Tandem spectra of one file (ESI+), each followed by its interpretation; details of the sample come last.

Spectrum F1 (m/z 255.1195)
peakList = [(87.0442, 43, "C4H7O2+ (loss of C7H13NaO3)"), (89.0598, 100, "C4H9O2+ (loss of C7H11NaO3)"), (123.0549, 8), (131.0699, 6, "C6H11O3+ (loss of C5H9NaO2)"), (133.0859, 58, "C6H13O3+ (loss of C5H7NaO2)"), (151.0964, 6, "C6H15O4+ (loss of C5H5NaO)"), (177.1115, 9, "C8H17O4+ (loss of C3H3NaO)"), (213.9230, 11), (232.9271, 10), (239.1489, 66), (255.1190, 95, "C11H20NaO5+ precursor")]
Assignment: Best ion formula, uncertain: C11H20NaO5+. A better scan would help confirm this. Confidence 0.72. Elutes at 1.2 min.

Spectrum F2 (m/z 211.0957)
peakList = [(87.0442, 6, "C4H7O2+ (loss of C7H8O2)"), (89.0597, 5, "C4H9O2+ (loss of C7H6O2)"), (105.0336, 61, "C7H5O+ (loss of C4H10O3)"), (106.0369, 5), (133.1011, 8, "C10H13+ (loss of CH2O4)"), (149.0599, 100, "C9H9O2+ (loss of C2H6O2)"), (150.0632, 11), (193.1220, 6), (211.0940, 13)]
Assignment: [M+H]+ of C11H14O4; a weak lead is 2-(2-Hydroxyethoxy)ethyl benzoate, O=C(OCCOCCO)c1ccccc1 or something close to it. Confidence 0.52. Elutes at 1.2 min.
Structure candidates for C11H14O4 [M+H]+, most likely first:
2-(2-Hydroxyethoxy)ethyl benzoate, O=C(OCCOCCO)c1ccccc1 (43%)
none of these (57%)

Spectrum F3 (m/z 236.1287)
peakList = [(57.0704, 7, "C4H9+ (loss of C9H9NO3)"), (87.0441, 10, "C4H7O2+ (loss of C9H11NO)"), (119.0730, 17, "C8H9N+•"), (132.0809, 9, "C9H10N+ (loss of C4H8O3)"), (149.0123, 9), (155.1061, 9, "C9H15O2+ (loss of C4H3NO)"), (172.1120, 11, "C12H14N+ (loss of CH2O2 + H2O)"), (177.0071, 10), (178.0860, 7, "C10H12NO2+ (loss of C3H6O)"), (179.1071, 6, "C11H15O2+ (loss of C2H3NO)"), (190.1227, 100, "C12H16NO+ (loss of CH2O2)"), (191.1260, 14), (213.9227, 7), (236.1282, 32, "C13H18NO3+ precursor")]
Assignment: C13H18NO3+; most likely C13H17NO3 as [M+H]+. No structure assigned. Confidence 0.86. Elutes at 1.1 min.

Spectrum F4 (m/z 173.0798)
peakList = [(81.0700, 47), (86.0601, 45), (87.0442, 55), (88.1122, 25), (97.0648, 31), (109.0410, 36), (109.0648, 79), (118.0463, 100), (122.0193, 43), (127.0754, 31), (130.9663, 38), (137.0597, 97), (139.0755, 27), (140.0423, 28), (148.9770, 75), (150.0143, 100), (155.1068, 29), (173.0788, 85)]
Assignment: Possibly a dimer of the ion at 87.0442. Losses from the precursor: 2 H2O to 137.0597, CH2O2 to 127.0754, CH2O2 + H2O to 109.0648. Low-mass fragments fit 87.0442 C4H7O2+, 81.0700 C6H9+. No confident formula. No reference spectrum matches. Elutes at 1.1 min.

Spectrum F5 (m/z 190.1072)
peakList = [(69.0703, 29, "C5H9+ (loss of C3H7NO4)"), (71.0495, 14, "C4H7O+ (loss of C4H9NO3)"), (81.0699, 24, "C6H9+ (loss of C2H7NO4)"), (93.0700, 15, "C7H9+ (loss of CH7NO4)"), (97.0650, 15, "C6H9O+ (loss of C2H7NO3)"), (105.9630, 21), (109.0651, 29, "C7H9O+ (loss of CH7NO3)"), (111.0442, 15, "C6H7O2+ (loss of C2H9NO2)"), (115.0754, 16, "C6H11O2+ (loss of C2H5NO2)"), (116.9662, 23), (125.0960, 14), (127.0753, 64, "C7H11O2+ (loss of CH5NO2)"), (129.0546, 14, "C6H9O3+ (loss of C2H7NO)"), (137.0598, 96, "C8H9O2+ (loss of 2 H2O + NH3)"), (139.9821, 60), (155.0703, 48, "C8H11O3+ (loss of H2O + NH3)"), (167.9772, 100), (173.0810, 99, "C8H13O4+ (loss of NH3)")]
Assignment: C8H16NO4+; most likely C8H12O4 as [M+NH4]+. No structure assigned. Confidence 0.97. Elutes at 1.1 min.

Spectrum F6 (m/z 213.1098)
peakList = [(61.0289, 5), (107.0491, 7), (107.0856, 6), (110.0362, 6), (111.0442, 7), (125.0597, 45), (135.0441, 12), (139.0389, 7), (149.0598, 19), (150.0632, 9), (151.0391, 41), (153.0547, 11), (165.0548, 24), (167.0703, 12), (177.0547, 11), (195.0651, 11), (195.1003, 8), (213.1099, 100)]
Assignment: Best ion formula, uncertain: C9H18NaO4+. This spectrum alone may not be enough to confirm it. Elutes at 1.0 min.

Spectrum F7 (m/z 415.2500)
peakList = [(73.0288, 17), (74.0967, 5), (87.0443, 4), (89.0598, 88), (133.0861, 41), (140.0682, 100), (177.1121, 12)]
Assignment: Low-mass fragments fit 89.0598 C4H9O2+, 73.0288 C3H5O2+. No confident formula. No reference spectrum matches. Elutes at 1.0 min.

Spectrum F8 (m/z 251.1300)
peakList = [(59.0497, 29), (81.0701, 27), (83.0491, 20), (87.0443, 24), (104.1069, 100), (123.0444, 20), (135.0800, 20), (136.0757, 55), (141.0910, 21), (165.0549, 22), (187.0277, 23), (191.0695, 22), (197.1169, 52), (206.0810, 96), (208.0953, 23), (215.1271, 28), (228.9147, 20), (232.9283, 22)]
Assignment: Low-mass fragments fit 87.0443 C4H7O2+, 81.0701 C6H9+, 59.0497 C3H7O+. No confident formula. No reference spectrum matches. Elutes at 1.1 min.

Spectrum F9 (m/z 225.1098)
peakList = [(58.0657, 2), (60.0813, 1), (73.0287, 3, "C3H5O2+ (loss of C7H13NaO2)"), (79.0542, 2, "C6H7+ (loss of C4H11NaO4)"), (93.0700, 5, "C7H9+ (loss of C3H9NaO4)"), (99.0440, 1, "C5H7O2+ (loss of C5H11NaO2)"), (113.9634, 3), (114.0661, 2), (121.0647, 3, "C8H9O+ (loss of C2H9NaO3)"), (125.0598, 2, "C7H9O2+ (loss of C3H9NaO2)"), (155.9745, 3), (165.0551, 8), (177.9563, 2), (183.0994, 15, "C8H16NaO3+ (loss of C2H2O)"), (184.9695, 2), (200.9719, 2), (207.0991, 5, "C10H16NaO3+ (loss of H2O)"), (225.1098, 100, "C10H18NaO4+ precursor")]
Assignment: C10H18NaO4+; most likely C10H18O4 as [M+Na]+. No structure assigned. A better scan would help confirm this. Confidence 0.78. Elutes at 1.0 min.
Structure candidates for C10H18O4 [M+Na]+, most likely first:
Sebacic acid, O=C(O)CCCCCCCCC(=O)O (10%)
none of these (90%)

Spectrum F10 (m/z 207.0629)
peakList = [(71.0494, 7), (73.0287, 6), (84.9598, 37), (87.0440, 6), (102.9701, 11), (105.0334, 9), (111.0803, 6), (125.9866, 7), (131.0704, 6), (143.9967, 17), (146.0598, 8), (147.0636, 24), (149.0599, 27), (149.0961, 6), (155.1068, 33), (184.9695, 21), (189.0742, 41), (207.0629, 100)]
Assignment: Ion formula C9H12NaO4+; adduct and structure open. Another ion of the same compound would help confirm this. Much of the strong signal is not assigned to this ion. Elutes at 1.1 min.

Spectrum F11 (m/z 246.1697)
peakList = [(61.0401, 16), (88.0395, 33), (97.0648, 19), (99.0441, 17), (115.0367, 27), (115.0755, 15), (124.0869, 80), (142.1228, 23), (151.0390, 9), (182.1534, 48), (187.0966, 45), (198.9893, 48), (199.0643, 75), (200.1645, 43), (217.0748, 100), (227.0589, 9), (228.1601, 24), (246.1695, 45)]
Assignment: Ion formula C12H24NO4+; adduct and structure open. Elutes at 1.1 min.

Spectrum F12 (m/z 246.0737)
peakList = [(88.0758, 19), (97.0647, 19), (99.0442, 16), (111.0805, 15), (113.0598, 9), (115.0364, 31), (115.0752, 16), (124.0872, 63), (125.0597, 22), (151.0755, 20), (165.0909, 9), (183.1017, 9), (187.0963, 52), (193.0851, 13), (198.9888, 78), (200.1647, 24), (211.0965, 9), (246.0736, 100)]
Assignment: Best ion formula, uncertain: C11H13NNaO4+. A better scan would help confirm this. Elutes at 1.2 min.

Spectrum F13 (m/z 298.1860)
peakList = [(70.0654, 8), (81.0700, 7, "C6H9+"), (87.0442, 100, "C4H7O2+"), (89.0599, 8, "C4H9O2+"), (95.0861, 5, "C7H11+"), (97.0647, 8, "C6H9O+"), (103.0390, 23, "C4H7O3+ (loss of C8H21NO4)"), (105.0334, 5, "C7H5O+ (loss of C5H23NO6)"), (112.0871, 16), (114.0915, 18), (121.0864, 6, "C5H13O3+ (loss of C7H15NO4)"), (131.0704, 7, "C6H11O3+ (loss of C6H17NO4)"), (133.0858, 9, "C6H13O3+ (loss of C6H15NO4)"), (170.0577, 33), (175.0961, 15), (207.1216, 7, "C9H19O5+ (loss of C3H9NO2)"), (253.1280, 25, "C10H21O7+ (loss of C2H7N)"), (281.1348, 7)]
Assignment: C12H28NO7+; most likely C12H24O7 as [M+NH4]+. No structure assigned. Confidence 0.77. Elutes at 1.0 min.

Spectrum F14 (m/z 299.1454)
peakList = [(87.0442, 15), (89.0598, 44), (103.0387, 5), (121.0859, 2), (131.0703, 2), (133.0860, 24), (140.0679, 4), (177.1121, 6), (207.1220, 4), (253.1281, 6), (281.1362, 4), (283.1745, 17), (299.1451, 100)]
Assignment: Low-mass fragments fit 103.0387 C4H7O3+, 89.0598 C4H9O2+, 87.0442 C4H7O2+. No confident formula. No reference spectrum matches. Elutes at 1.2 min.

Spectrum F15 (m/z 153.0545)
peakList = [(56.9653, 11), (79.0544, 32, "C6H7+ (loss of C2H2O3)"), (84.0152, 12), (93.0699, 21), (95.0492, 19, "C6H7O+ (loss of C2H2O2)"), (97.0648, 24, "C6H9O+ (loss of C2O2)"), (107.0492, 38, "C7H7O+ (loss of CH2O2)"), (107.0857, 16), (109.0411, 37), (109.0648, 27, "C7H9O+ (loss of CO2)"), (111.0441, 21, "C6H7O2+ (loss of C2H2O)"), (111.0805, 13), (112.0282, 26), (112.0758, 13), (118.0463, 100), (125.0597, 31, "C7H9O2+ (loss of CO)"), (135.0441, 14, "C8H7O2+ (loss of H2O)"), (153.0546, 27, "C8H9O3+ precursor")]
Assignment: Ion formula C8H9O3+; adduct and structure open. Confidence 1.00. Elutes at 1.0 min.

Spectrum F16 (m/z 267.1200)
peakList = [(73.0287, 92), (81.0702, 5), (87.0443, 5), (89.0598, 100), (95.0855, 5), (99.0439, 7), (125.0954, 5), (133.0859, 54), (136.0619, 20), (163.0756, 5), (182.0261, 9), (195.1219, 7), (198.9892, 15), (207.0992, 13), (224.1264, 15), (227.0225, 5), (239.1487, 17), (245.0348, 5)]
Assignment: Losses from the precursor: C2H4O2 to 207.0992. Low-mass fragments fit 95.0855 C7H11+, 89.0598 C4H9O2+, 73.0287 C3H5O2+. No confident formula. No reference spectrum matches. Elutes at 1.0 min.

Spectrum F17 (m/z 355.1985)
peakList = [(73.0287, 91, "C3H5O2+"), (87.0448, 4, "C4H7O2+"), (89.0599, 100, "C4H9O2+"), (90.9768, 5), (133.0860, 54, "C6H13O3+"), (140.0684, 39), (177.1125, 7, "C8H17O4+ (loss of C7H14O5)"), (207.0320, 8), (236.0599, 20), (254.0697, 8), (283.1754, 6, "C12H27O7+ (loss of C3H4O2)"), (292.1183, 9), (320.1131, 8), (338.1238, 9)]
Assignment: C15H31O9+; most likely C15H30O9 as [M+H]+. No structure assigned. A better scan would help confirm this. Confidence 0.73. Elutes at 1.2 min.
Structure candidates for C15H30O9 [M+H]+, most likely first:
O=COCCOCCOCCOCCOCCOCCOCCO (in silico) (16%)
none of these (84%)

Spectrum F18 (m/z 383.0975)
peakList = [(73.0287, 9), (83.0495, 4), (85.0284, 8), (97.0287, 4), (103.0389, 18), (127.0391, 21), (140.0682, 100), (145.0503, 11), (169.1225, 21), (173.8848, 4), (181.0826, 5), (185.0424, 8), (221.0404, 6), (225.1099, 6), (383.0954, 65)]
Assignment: Best ion formula, uncertain: C15H20NaO10+. Elutes at 1.1 min.

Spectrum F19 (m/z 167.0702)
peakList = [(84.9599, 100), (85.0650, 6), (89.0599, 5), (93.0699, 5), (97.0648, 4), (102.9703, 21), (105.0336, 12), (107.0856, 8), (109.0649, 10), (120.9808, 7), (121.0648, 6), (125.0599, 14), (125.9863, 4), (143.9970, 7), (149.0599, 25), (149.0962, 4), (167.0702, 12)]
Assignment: C9H11O3+; most likely C9H10O3 as [M+H]+. No structure assigned. Much of the strong signal is not assigned to this ion. Elutes at 1.1 min.

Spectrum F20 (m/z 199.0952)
peakList = [(74.0967, 38), (88.9685, 22), (93.0700, 31, "C7H9+ (loss of C3H6O4)"), (95.0492, 50, "C6H7O+ (loss of C4H8O3)"), (107.0857, 23, "C8H11+ (loss of C2H4O4)"), (109.0649, 21, "C7H9O+ (loss of C3H6O3)"), (125.0024, 22), (128.9509, 100), (135.0805, 77, "C9H11O+ (loss of CH2O2 + H2O)"), (135.9456, 30), (139.0756, 26, "C8H11O2+ (loss of C2H4O2)"), (146.9613, 61), (153.0911, 38, "C9H13O2+ (loss of CH2O2)"), (158.9614, 41), (163.0753, 27, "C10H11O2+ (loss of 2 H2O)"), (174.9851, 22), (181.0858, 23, "C10H13O3+ (loss of H2O)"), (199.0946, 48, "C10H15O4+ precursor")]
Assignment: C10H15O4+; most likely C10H14O4 as [M+H]+. No structure assigned. A better scan would help confirm this. Confidence 0.82. Elutes at 1.2 min.
Structure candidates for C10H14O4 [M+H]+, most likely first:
1-(2-methyl-5-oxooxolan-2-yl)pentane-1,4-dione, CC(=O)CCC(=O)C1(C)CCC(=O)O1 (28%)
2-(3-carboxy-2-hydroxypropyl)-3-methyl-2-cyclopentenone, CC1=C(CC(O)CC(=O)O)C(=O)CC1 (5%)
Stagonolide d, CC1OC(=O)CCC(O)C=CC2OC12 (3%)
none of these (64%)

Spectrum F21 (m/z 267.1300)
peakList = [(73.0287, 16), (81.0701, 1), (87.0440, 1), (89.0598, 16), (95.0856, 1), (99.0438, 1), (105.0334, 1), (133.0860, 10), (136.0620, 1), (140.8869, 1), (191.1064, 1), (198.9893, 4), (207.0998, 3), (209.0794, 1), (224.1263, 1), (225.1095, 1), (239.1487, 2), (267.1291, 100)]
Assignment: Low-mass fragments fit 95.0856 C7H11+, 89.0598 C4H9O2+, 87.0440 C4H7O2+, 81.0701 C6H9+, 73.0287 C3H5O2+. No confident formula. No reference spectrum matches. Elutes at 1.2 min.

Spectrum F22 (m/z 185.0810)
peakList = [(84.0445, 25), (84.9599, 100), (85.0650, 44, "C5H9O+ (loss of C4H4O3)"), (97.0649, 22, "C6H9O+ (loss of C3H4O3)"), (107.0855, 28, "C8H11+ (loss of CH2O4)"), (109.0649, 38, "C7H9O+ (loss of C2H4O3)"), (117.9797, 18), (121.0648, 34, "C8H9O+ (loss of CH2O2 + H2O)"), (125.0598, 93, "C7H9O2+ (loss of C2H4O2)"), (125.0960, 18), (126.0550, 56), (139.0755, 25, "C8H11O2+ (loss of CH2O2)"), (143.9970, 24), (149.0599, 29, "C9H9O2+ (loss of 2 H2O)"), (149.0963, 18), (151.0757, 20), (167.0704, 23, "C9H11O3+ (loss of H2O)"), (167.1069, 28)]
Assignment: C9H13O4+; most likely C9H12O4 as [M+H]+. No structure assigned. Confidence 0.79. Elutes at 1.1 min.

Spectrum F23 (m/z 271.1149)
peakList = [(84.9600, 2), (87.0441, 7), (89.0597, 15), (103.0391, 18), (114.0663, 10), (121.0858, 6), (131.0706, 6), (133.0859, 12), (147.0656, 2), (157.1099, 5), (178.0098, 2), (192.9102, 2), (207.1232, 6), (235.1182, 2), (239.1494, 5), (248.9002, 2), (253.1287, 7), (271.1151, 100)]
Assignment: Likely magnesium adduct ion: MgC13H20O3Na+. Confidence 0.53. Elutes at 1.1 min.

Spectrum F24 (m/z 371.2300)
peakList = [(73.0287, 11, "C3H5O2+"), (87.0442, 6, "C4H7O2+"), (89.0598, 100, "C4H9O2+"), (91.0574, 13), (133.0859, 50, "C6H13O3+"), (140.0683, 18), (177.1124, 13, "C8H17O4+ (loss of C8H18O5)"), (285.0103, 5), (327.2021, 10, "C14H31O8+ (loss of C2H4O)")]
Assignment: [M+H]+ of C16H34O9; best candidate, uncertain: Octaethylene glycol, OCCOCCOCCOCCOCCOCCOCCOCCO. Confidence 0.64. Elutes at 1.1 min.
Structure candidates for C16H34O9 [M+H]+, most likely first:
Octaethylene glycol, OCCOCCOCCOCCOCCOCCOCCOCCO (64%)
none of these (36%)

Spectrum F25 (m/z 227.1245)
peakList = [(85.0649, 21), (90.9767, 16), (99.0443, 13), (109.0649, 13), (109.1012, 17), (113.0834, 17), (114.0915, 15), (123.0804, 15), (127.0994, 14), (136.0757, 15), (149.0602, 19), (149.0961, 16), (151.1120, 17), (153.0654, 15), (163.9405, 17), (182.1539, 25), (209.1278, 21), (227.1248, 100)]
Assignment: No confident formula. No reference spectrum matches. Elutes at 1.2 min.

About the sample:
Organism: Homo sapiens
MS platform: Q Exactive
Study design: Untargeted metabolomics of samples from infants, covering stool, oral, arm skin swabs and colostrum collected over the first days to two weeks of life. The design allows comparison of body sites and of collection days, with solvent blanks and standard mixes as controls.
Sample metadata: time: day 1; extract: ethanol-water (9:1); method: C18 reverse phase, positive ESI, Q Exactive; material: feces
Keywords: SEED, untargeted metabolomics, fecal
